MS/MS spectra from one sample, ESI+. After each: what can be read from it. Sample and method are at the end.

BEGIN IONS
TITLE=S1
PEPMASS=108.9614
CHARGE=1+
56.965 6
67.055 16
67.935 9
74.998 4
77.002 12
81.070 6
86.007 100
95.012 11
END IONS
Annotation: Not annotated. tR 14 s.

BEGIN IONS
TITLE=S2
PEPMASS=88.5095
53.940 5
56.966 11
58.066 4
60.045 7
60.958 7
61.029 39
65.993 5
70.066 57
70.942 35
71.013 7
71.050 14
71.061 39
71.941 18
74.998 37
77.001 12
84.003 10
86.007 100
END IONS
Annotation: No annotation. tR 14 s.

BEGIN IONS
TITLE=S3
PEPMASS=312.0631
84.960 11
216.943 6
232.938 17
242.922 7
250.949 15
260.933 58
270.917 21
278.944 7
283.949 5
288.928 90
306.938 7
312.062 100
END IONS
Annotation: Likely inorganic or metal-containing ion. Estimated probability 0.80. tR 270 s.

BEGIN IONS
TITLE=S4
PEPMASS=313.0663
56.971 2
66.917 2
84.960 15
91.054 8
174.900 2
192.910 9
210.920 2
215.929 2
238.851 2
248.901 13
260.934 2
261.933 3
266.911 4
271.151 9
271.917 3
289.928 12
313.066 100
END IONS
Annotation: Likely inorganic or metal-containing ion. Estimated probability 0.80. tR 272 s.

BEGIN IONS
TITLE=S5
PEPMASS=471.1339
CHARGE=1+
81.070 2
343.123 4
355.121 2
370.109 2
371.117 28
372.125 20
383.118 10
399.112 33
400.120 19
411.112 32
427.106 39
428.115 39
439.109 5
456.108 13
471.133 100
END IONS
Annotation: Losses from the precursor: CH4O to 439.109. Low-mass fragments fit 81.070 C6H9+. Ranked ion formulas (unconfirmed): C16H24N4NaO11+ (90% of fragment height). tR 363 s.

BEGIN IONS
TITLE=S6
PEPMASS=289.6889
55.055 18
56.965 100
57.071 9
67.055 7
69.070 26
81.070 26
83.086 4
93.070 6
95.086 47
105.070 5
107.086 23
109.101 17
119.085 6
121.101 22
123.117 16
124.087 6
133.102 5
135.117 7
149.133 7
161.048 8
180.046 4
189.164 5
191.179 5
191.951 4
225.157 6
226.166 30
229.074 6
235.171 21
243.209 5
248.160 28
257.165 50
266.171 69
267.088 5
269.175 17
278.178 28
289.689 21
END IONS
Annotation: Low-mass fragments fit 81.070 C6H9+, 69.070 C5H9+, 67.055 C5H7+, 57.071 C4H9+. tR 465 s.

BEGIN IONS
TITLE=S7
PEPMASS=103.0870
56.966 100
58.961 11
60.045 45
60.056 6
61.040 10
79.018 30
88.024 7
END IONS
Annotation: Ion formula probably C4H11N2O+. A better scan would help confirm this. Much of the strong signal is not assigned to this ion. tR 490 s.

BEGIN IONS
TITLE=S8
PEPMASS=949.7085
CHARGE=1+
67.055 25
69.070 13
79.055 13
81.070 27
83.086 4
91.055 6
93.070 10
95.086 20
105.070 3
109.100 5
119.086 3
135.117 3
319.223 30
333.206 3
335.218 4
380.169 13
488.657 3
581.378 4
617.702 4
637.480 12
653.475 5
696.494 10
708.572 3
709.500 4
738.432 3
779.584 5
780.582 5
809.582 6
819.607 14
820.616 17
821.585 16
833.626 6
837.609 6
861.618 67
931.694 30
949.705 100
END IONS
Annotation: Low-mass fragments fit 95.086 C7H11+, 93.070 C7H9+, 91.055 C7H7+, 83.086 C6H11+, 81.070 C6H9+, 79.055 C6H7+, 69.070 C5H9+, 67.055 C5H7+. tR 698 s.

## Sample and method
Acquired on: Q Exactive Plus
Study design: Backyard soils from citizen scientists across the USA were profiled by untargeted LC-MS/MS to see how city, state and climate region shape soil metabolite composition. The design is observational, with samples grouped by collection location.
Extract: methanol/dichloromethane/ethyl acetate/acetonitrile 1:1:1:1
Material: backyard soil
Setting: city: Oak Ridge
State: TN
Method: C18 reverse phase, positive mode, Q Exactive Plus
Title: Universtiy of Oklahoma USA soils 2019
Repository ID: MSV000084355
